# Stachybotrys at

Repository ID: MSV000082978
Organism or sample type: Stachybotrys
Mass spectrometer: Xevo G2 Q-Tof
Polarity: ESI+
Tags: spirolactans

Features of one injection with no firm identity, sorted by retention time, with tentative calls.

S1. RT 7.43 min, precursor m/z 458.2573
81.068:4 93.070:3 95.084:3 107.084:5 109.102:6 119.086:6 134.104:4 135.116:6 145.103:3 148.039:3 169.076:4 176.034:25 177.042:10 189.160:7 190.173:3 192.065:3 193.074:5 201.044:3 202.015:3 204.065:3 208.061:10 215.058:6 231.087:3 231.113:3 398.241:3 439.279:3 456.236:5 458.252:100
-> Small ions: 135.116 C10H15+, 119.086 C9H11+, 93.070 C7H9+.

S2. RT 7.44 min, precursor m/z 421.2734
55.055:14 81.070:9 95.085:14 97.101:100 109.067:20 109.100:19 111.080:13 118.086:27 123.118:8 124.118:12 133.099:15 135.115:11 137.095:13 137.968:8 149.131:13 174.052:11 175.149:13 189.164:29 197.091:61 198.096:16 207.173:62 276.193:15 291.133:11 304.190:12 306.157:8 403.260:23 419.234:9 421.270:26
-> Best ion formula, uncertain: C23H37N2O5+. (p = 0.78).
Peak assignments: 55.055 C4H7+; 81.070 C6H9+; 95.085 C7H11+; 97.101 C7H13+; 111.080 C7H11O+; 118.086 C5H12NO2+; 123.118 C9H15+; 175.149 C13H19+; 189.164 C14H21+; 197.091 C9H13N2O3+; 207.173 C14H23O+; 291.133 C15H19N2O4+; 304.190 C18H26NO3+; 403.260 C23H35N2O4+ (loss of H2O); 421.270 precursor

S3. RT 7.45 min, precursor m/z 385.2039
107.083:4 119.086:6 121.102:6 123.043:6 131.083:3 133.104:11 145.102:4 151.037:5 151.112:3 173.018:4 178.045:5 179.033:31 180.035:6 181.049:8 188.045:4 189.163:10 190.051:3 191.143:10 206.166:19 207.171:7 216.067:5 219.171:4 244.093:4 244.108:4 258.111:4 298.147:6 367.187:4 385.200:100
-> Best ion formula, uncertain: C23H29O5+. (p = 0.63).
Peak assignments: 121.102 C9H13+; 123.043 C7H7O2+; 145.102 C11H13+; 151.112 C10H15O+; 179.033 C9H7O4+; 181.049 C9H9O4+; 188.045 C11H8O3+•; 189.163 C14H21+; 191.143 C13H19O+; 206.166 C14H22O+•; 244.108 C15H16O3+•; 385.200 precursor
